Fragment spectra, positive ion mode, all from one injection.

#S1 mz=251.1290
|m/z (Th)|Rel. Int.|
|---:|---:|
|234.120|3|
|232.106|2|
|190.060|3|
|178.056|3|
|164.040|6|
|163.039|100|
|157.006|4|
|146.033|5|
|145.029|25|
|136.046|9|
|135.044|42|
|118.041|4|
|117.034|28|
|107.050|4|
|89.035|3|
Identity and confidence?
C14H19O4+; most likely C14H18O4 as [M+H]+. No structure assigned. Likely class: Cinnamic acids and derivatives. Observed at 0.7 min.

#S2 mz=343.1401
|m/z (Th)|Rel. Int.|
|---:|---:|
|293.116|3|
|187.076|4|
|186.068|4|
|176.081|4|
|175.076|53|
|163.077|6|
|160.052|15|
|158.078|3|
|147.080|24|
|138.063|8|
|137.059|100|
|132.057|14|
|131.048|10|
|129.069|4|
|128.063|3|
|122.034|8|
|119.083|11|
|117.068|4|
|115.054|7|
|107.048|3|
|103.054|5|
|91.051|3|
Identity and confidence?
C16H23O8+; most likely C16H22O8 as [M+H]+. No structure assigned. Observed at 2.2 min.

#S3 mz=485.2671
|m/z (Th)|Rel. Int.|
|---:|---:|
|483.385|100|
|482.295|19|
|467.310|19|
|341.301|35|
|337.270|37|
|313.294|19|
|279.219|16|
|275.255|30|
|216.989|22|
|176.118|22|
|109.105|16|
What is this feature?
Ion formula C23H43NaO7P+; adduct and structure open. Another ion of the same compound would help confirm this. Observed at 5.7 min.

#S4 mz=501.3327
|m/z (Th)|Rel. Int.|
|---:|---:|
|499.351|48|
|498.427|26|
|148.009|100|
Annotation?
Ion formula probably C29H50KO4+. Another ion of the same compound would help confirm this. Observed at 8.0 min.

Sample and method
Organisms in the study include: Solanum lycopersicum, Capsicum annuum, Solanum umbelliferum
Mass spectrometer: micrOTOF-Q II
Material: stem
Extract: ethyl acetate:methanol:water 2:2:1
Dataset: 3D Nightshades MTQ
Tags: Plant, Metabolomics, Untargeted Metabolomics, GNPS, Nightshade
Accession: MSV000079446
